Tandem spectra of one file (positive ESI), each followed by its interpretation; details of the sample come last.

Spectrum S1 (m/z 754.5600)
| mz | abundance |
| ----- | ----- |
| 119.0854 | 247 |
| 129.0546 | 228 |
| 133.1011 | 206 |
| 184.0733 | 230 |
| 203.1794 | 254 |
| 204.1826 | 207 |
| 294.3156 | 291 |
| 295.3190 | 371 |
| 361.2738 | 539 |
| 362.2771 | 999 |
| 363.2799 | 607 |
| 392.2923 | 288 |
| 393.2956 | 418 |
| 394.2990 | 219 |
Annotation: Fragments with one fitting formula: 133.1011 C10H13+, 129.0546 C6H9O3+, 119.0854 C9H11+. Observed at 1314 s.

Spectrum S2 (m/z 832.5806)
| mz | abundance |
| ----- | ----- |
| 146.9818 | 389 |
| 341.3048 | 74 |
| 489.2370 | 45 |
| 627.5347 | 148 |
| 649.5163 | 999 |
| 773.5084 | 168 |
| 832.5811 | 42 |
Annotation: A weak lead: PC 38:4, C46H84NO8P, [M+Na]+. Observed at 1242 s.
Fragment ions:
m/z 146.9818 C2H5NaO4P+
m/z 341.3048 C21H41O3+
m/z 489.2370 C25H39NaO6P+
m/z 773.5084 C43H75NaO8P+
m/z 832.5811 C46H84NNaO8P+ (precursor)

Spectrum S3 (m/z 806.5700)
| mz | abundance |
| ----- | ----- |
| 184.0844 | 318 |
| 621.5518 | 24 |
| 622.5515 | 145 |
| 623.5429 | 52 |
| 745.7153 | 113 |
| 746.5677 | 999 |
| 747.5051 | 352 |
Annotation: Tentative composition C46H81NO8P+. This scan alone may not settle the call. Observed at 1061 s.

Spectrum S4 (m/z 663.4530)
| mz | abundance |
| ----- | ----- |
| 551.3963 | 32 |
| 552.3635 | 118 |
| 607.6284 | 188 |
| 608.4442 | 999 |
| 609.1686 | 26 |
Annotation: Ion formula C42H64O4P+; adduct and structure open. This scan alone may not settle the call. Much of the strong signal is not assigned to this ion. Observed at 1278 s.

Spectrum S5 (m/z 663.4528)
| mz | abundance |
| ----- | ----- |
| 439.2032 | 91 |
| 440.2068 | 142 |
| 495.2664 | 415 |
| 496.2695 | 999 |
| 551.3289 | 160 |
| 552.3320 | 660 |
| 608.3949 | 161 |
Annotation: [M+H]+ of C42H63O4P, probably Tris(2,4-di-tert-butylphenyl)phosphate, CC(C)(C)c1ccc(OP(=O)(Oc2ccc(C(C)(C)C)cc2C(C)(C)C)Oc2ccc(C(C)(C)C)cc2C(C)(C)C)c(C(C)(C)C)c1. Observed at 1269 s.

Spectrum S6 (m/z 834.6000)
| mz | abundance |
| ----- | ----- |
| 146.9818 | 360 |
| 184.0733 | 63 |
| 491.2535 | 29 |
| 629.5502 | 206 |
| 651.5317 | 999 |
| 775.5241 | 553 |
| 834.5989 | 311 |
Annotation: Tentative composition C46H86NNaO8P+. Observed at 1294 s.
Fragment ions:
m/z 146.9818 C2H5NaO4P+
m/z 775.5241 C43H77NaO8P+
m/z 834.5989 C46H86NNaO8P+ (precursor)

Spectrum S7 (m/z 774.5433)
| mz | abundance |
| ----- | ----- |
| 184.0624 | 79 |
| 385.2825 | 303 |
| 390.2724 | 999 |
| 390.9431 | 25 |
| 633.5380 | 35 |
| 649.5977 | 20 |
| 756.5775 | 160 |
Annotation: Tentative composition C45H77NO7P+. This scan alone may not settle the call. Much of the strong signal is not assigned to this ion. Observed at 1195 s.

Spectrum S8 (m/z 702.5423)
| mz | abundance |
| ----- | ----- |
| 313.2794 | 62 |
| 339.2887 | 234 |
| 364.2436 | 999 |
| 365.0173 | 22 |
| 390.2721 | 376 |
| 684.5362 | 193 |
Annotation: Tentative composition C39H77NO7P+. Observed at 1307 s.

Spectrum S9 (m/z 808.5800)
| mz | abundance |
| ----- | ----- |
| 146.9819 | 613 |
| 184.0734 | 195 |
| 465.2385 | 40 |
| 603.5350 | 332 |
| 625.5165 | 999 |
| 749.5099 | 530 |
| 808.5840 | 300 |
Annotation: Tentative composition C44H84NNaO8P+. Observed at 1269 s.
Fragment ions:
m/z 146.9819 C2H5NaO4P+
m/z 603.5350 C39H71O4+
m/z 749.5099 C41H75NaO8P+
m/z 808.5840 C44H84NNaO8P+ (precursor)

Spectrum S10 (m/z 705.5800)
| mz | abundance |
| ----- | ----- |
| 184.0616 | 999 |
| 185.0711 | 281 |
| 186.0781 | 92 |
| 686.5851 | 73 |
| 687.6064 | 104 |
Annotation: Tentative composition C40H82O7P+. This scan alone may not settle the call. Much of the strong signal is not assigned to this ion. Observed at 1103 s.

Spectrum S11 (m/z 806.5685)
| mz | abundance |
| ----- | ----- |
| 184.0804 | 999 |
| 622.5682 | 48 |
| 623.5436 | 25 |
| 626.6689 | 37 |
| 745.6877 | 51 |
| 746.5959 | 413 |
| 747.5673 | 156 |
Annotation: Tentative composition C46H81NO8P+. This scan alone may not settle the call. Observed at 1089 s.

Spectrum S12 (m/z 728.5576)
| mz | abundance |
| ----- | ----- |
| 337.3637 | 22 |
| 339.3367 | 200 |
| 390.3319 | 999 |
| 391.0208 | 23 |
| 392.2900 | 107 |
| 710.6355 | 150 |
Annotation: Tentative composition C41H79NO7P+. This scan alone may not settle the call. Observed at 1315 s.

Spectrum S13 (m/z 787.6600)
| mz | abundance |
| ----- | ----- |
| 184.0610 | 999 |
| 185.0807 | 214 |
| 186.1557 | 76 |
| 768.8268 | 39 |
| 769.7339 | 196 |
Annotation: Tentative composition C45H90N2O6P+. The selected precursor is its M+2 isotope peak. Observed at 1335 s.

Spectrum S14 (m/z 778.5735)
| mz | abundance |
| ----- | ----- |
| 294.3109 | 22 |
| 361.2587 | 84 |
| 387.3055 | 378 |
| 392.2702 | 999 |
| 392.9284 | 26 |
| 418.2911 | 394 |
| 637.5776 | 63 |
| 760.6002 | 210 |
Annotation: Tentative composition C45H81NO7P+. This scan alone may not settle the call. Observed at 1319 s.
Fragment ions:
m/z 387.3055 C29H39+

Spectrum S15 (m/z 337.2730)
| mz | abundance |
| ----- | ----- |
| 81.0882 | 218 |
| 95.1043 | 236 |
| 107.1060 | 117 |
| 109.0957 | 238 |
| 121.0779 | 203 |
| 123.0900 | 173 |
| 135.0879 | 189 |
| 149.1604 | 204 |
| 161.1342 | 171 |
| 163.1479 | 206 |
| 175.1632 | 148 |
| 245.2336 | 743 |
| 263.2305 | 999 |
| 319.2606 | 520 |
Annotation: Tentative composition C21H37O3+. Observed at 1353 s.

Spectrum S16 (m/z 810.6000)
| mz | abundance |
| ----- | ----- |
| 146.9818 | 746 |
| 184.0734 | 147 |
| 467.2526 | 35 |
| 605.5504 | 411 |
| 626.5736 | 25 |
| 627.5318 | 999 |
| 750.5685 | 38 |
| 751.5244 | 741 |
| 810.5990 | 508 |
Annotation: Tentative composition C44H86NNaO8P+. This scan alone may not settle the call. Observed at 1329 s.
Fragment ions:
m/z 146.9818 C2H5NaO4P+
m/z 751.5244 C41H77NaO8P+
m/z 810.5990 C44H86NNaO8P+ (precursor)

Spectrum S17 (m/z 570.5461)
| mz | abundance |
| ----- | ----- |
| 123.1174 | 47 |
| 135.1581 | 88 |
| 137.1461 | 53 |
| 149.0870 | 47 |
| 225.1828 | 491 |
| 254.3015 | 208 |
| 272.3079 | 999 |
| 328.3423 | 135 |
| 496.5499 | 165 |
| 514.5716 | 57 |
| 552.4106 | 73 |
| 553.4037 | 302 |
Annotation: Tentative composition C35H72NO4+. This scan alone may not settle the call. Observed at 1196 s.

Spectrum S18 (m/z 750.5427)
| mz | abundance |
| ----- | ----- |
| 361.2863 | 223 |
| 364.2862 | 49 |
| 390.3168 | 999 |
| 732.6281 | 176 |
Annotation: A weak lead: PE 38:4, C43H78NO8P, [M+H-H2O]+. Observed at 1232 s.
Fragment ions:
m/z 361.2863 C20H42O3P+
m/z 390.3168 C28H40N+

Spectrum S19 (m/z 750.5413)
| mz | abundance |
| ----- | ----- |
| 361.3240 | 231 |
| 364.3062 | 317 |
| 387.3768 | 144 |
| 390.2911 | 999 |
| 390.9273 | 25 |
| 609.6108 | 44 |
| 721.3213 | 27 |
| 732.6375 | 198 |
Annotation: Ion formula C43H77NO7P+; adduct and structure open. Class: Glycerophospholipids. This scan alone may not settle the call. Observed at 1221 s.

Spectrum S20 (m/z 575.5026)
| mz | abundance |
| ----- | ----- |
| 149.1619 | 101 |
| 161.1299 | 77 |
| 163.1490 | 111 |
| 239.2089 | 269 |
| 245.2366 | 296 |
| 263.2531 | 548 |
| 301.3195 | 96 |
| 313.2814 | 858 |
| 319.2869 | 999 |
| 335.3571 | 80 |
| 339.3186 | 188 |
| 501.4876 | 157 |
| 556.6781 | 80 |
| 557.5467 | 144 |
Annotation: Ion formula C37H67O4+; adduct and structure open. This scan alone may not settle the call. Observed at 1348 s.

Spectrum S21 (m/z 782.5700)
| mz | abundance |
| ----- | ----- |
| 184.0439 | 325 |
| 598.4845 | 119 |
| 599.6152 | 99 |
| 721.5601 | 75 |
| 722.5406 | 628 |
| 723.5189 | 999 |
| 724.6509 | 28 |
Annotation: A weak lead: PC 36:4, C44H80NO8P, [M+H]+. Observed at 1143 s.
Fragment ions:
m/z 598.4845 C38H64NO4+
m/z 723.5189 C41H74NO7P+•

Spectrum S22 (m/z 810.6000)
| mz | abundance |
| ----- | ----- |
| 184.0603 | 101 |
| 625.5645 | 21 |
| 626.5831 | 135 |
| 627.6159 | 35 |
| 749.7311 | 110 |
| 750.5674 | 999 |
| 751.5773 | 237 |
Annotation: Tentative composition C46H85NO8P+. Much of the strong signal is not assigned to this ion. Observed at 1259 s.

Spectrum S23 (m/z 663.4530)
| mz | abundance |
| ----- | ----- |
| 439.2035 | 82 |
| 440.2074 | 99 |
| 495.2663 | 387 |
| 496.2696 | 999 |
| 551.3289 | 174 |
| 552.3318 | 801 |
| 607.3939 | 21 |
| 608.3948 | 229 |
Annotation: [M+H]+ of C42H63O4P, probably Tris(2,4-di-tert-butylphenyl)phosphate, CC(C)(C)c1ccc(OP(=O)(Oc2ccc(C(C)(C)C)cc2C(C)(C)C)Oc2ccc(C(C)(C)C)cc2C(C)(C)C)c(C(C)(C)C)c1. Observed at 1278 s.

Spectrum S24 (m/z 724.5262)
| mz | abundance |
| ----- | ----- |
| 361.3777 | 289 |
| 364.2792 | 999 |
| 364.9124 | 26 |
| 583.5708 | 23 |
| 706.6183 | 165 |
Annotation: Tentative composition C41H75NO7P+. This scan alone may not settle the call. Observed at 1214 s.

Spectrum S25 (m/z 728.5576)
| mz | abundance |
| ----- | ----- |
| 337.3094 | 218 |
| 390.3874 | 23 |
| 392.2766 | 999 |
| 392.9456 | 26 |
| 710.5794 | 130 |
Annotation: Ion formula C41H79NO7P+; adduct and structure open. This scan alone may not settle the call. Observed at 1328 s.

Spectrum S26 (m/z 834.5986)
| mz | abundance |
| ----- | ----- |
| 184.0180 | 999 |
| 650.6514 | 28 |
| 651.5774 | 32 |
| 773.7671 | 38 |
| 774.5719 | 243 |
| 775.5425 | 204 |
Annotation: Tentative composition C48H85NO8P+. This scan alone may not settle the call. Much of the strong signal is not assigned to this ion. Observed at 1178 s.

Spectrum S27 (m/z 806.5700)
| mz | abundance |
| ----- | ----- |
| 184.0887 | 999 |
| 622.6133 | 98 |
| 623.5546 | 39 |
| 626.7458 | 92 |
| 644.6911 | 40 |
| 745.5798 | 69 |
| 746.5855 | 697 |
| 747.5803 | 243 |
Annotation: A weak lead: PC 38:6, C46H80NO8P, [M+H]+. This scan alone may not settle the call. Observed at 1080 s.

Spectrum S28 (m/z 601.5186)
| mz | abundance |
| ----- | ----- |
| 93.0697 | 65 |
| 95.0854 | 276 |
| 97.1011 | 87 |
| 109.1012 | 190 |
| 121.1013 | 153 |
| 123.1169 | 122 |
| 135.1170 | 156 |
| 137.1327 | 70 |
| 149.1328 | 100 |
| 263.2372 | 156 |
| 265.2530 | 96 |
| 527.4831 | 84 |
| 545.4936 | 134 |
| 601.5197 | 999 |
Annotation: Tentative composition C39H69O4+. Observed at 1350 s.
Fragment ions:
m/z 93.0697 C7H9+
m/z 95.0854 C7H11+
m/z 97.1011 C7H13+
m/z 109.1012 C8H13+
m/z 121.1013 C9H13+
m/z 123.1169 C9H15+
m/z 135.1170 C10H15+
m/z 137.1327 C10H17+
m/z 149.1328 C11H17+
m/z 263.2372 C18H31O+
m/z 265.2530 C18H33O+
m/z 527.4831 C36H63O2+
m/z 545.4936 C36H65O3+
m/z 601.5197 C39H69O4+ (precursor)

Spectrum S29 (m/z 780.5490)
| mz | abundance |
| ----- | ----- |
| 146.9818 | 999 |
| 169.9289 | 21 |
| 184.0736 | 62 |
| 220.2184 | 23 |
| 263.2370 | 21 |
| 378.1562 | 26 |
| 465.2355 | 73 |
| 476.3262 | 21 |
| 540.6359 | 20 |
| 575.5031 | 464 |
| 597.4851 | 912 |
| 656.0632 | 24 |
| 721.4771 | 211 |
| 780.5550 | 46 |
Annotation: Likely formula C42H80NO8P ([M+Na]+, ion C42H80NNaO8P+). Observed at 1146 s.
Fragment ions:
m/z 146.9818 C2H5NaO4P+
m/z 465.2355 C23H39NaO6P+
m/z 721.4771 C39H71NaO8P+
m/z 780.5550 C42H80NNaO8P+ (precursor)

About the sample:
Organism: Homo sapiens
Mass spectrometer: LTQ Velos ETD
Material: blood plasma
Method: LC-MS/MS lipidomics, positive mode
Study: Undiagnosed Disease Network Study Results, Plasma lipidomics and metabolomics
